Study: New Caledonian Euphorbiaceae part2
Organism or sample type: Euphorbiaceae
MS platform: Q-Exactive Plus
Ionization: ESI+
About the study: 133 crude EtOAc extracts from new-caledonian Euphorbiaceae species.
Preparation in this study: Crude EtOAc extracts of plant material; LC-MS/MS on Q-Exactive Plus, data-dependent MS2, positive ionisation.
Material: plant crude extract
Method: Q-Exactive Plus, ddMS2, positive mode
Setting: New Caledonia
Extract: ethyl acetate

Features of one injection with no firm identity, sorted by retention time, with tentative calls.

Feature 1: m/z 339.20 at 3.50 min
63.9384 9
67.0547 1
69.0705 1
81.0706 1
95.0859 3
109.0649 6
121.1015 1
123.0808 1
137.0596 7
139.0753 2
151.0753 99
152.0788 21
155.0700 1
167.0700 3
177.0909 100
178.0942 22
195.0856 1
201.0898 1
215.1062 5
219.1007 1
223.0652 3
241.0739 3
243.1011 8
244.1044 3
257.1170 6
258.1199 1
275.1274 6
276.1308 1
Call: Low-mass fragments fit 109.0649 C7H9O+. Formula: undetermined. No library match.

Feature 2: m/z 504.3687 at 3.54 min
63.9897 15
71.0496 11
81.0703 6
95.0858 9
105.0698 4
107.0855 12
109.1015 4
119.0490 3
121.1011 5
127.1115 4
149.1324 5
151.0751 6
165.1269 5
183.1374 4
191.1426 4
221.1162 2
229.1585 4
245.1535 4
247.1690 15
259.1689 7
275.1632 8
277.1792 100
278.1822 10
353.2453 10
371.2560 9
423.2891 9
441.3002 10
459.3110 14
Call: Low-mass fragments fit 149.1324 C11H17+, 107.0855 C8H11+, 95.0858 C7H11+, 81.0703 C6H9+, 71.0496 C4H7O+. Formula: undetermined. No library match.

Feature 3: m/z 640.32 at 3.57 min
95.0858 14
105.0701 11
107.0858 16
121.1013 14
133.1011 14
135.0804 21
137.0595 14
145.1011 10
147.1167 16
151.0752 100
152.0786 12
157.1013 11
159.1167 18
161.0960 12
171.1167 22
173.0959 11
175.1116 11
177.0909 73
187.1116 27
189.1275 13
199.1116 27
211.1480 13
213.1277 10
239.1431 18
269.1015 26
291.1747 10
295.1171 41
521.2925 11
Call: Low-mass fragments fit 171.1167 C13H15+, 159.1167 C12H15+, 147.1167 C11H15+, 107.0858 C8H11+, 95.0858 C7H11+. Formula: undetermined. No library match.

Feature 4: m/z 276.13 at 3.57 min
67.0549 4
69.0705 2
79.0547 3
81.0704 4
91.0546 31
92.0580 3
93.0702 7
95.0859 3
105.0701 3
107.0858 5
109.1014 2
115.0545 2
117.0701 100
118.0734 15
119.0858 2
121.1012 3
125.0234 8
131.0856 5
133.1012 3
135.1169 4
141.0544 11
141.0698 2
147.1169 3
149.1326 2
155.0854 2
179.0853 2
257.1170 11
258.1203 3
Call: Low-mass fragments fit 125.0234 C6H5O3+. Formula: undetermined. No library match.

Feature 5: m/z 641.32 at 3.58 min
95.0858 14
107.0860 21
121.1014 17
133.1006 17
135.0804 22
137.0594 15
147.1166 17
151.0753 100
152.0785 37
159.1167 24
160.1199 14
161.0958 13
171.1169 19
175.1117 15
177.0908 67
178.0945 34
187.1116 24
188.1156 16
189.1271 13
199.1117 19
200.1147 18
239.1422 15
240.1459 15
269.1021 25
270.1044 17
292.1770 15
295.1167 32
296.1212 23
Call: Low-mass fragments fit 171.1169 C13H15+, 159.1167 C12H15+, 147.1166 C11H15+, 107.0860 C8H11+, 95.0858 C7H11+. Formula: undetermined. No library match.

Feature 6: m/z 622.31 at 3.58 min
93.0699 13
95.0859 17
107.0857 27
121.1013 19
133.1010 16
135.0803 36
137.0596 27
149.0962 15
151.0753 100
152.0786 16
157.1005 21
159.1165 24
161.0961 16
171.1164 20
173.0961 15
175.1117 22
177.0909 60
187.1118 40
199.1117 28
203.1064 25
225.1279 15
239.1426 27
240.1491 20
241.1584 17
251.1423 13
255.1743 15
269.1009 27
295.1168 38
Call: Low-mass fragments fit 149.0962 C10H13O+, 107.0857 C8H11+, 95.0859 C7H11+, 93.0699 C7H9+. Formula: undetermined. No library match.

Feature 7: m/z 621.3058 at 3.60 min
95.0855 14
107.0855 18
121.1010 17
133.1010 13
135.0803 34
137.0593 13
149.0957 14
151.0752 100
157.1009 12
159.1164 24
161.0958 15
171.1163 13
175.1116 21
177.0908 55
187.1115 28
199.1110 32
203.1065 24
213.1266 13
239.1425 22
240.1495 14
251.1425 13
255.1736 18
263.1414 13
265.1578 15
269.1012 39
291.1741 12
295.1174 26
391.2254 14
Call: Low-mass fragments fit 157.1009 C12H13+, 107.0855 C8H11+, 95.0855 C7H11+. Formula: undetermined. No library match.

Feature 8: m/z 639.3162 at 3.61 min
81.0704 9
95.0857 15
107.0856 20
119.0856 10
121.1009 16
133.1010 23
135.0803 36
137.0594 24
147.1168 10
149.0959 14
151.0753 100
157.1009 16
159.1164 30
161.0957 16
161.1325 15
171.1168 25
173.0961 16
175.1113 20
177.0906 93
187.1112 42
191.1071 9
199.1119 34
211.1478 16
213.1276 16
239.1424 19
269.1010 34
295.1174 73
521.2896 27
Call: Low-mass fragments fit 171.1168 C13H15+, 161.1325 C12H17+, 157.1009 C12H13+, 107.0856 C8H11+, 95.0857 C7H11+. Formula: undetermined. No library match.

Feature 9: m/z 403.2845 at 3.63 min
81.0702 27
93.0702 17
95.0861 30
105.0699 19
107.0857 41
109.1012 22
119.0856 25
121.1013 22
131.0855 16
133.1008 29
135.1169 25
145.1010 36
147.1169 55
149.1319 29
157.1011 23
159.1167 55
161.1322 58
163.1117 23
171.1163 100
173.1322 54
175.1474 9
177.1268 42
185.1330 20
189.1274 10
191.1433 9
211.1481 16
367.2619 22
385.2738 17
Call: Low-mass fragments fit 173.1322 C13H17+, 159.1167 C12H15+, 147.1169 C11H15+, 145.1010 C11H13+, 107.0857 C8H11+. Formula: undetermined. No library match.

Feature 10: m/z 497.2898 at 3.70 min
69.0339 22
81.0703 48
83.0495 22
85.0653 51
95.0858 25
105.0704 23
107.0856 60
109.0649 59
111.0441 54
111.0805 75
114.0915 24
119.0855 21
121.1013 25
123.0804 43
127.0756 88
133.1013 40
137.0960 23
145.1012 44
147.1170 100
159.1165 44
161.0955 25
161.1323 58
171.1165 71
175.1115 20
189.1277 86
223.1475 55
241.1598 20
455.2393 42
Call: Low-mass fragments fit 147.1170 C11H15+, 127.0756 C7H11O2+, 111.0805 C7H11O+, 109.0649 C7H9O+, 107.0856 C8H11+. Formula: undetermined. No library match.

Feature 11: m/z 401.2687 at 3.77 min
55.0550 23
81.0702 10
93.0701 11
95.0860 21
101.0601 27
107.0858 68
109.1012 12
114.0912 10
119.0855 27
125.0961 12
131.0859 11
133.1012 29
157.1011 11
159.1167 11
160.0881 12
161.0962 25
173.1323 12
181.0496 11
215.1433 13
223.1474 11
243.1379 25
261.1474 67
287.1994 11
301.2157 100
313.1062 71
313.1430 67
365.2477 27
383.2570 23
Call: Low-mass fragments fit 119.0855 C9H11+, 107.0858 C8H11+, 101.0601 C5H9O2+, 95.0860 C7H11+, 55.0550 C4H7+. Formula: undetermined. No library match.

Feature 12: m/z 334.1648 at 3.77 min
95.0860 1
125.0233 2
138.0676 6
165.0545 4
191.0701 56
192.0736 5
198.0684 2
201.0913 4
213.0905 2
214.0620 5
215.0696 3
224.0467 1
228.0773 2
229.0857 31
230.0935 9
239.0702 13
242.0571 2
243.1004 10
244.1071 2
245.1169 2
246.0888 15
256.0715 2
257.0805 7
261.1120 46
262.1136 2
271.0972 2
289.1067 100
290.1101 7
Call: Formula: undetermined. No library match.

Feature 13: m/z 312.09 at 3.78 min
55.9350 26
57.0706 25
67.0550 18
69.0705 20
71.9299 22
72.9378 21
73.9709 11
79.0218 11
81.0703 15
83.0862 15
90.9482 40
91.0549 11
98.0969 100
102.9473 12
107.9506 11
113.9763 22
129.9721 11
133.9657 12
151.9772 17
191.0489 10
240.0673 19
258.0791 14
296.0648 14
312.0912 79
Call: Low-mass fragments fit 98.0969 C6H12N+, 83.0862 C6H11+, 69.0705 C5H9+, 67.0550 C5H7+, 57.0706 C4H9+. Formula: undetermined. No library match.

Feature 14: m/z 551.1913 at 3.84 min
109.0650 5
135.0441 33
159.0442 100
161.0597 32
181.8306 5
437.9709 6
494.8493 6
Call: Low-mass fragments fit 109.0650 C7H9O+. Formula: undetermined. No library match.

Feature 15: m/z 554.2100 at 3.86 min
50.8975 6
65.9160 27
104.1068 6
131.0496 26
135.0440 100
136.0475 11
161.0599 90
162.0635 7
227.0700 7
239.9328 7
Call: Composition C30H33O10+; not identified further. What was isolated is the M+1 isotope of that ion.

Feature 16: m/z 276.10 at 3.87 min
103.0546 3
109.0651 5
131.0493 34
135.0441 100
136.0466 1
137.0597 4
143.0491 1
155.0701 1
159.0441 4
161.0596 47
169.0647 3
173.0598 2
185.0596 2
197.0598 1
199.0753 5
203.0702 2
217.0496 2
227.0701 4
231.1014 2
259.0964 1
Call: Low-mass fragments fit 109.0651 C7H9O+. Formula: undetermined. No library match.

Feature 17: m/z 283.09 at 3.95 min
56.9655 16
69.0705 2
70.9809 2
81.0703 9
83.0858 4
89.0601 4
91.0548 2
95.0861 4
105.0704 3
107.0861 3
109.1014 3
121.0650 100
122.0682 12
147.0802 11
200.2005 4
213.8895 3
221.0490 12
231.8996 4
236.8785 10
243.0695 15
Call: Low-mass fragments fit 81.0703 C6H9+. Formula: undetermined. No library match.

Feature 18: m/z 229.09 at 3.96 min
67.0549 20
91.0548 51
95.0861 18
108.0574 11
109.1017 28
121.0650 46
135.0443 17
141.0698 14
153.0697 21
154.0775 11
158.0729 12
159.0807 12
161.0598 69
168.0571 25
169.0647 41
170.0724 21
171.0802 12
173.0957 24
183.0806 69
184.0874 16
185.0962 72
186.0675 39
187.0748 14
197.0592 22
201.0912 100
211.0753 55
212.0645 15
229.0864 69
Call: Low-mass fragments fit 121.0650 C8H9O+, 109.1017 C8H13+, 95.0861 C7H11+, 91.0548 C7H7+, 67.0549 C5H7+. Possible markers: 91.0548 (benzyl or tropylium). Formula: undetermined. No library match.

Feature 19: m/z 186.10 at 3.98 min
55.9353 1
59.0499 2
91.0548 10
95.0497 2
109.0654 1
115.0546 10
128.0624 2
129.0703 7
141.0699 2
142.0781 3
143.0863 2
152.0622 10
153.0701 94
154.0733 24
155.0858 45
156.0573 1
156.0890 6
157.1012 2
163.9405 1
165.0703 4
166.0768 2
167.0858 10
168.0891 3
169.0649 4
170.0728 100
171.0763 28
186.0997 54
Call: Low-mass fragments fit 91.0548 C7H7+. Formula: undetermined. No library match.
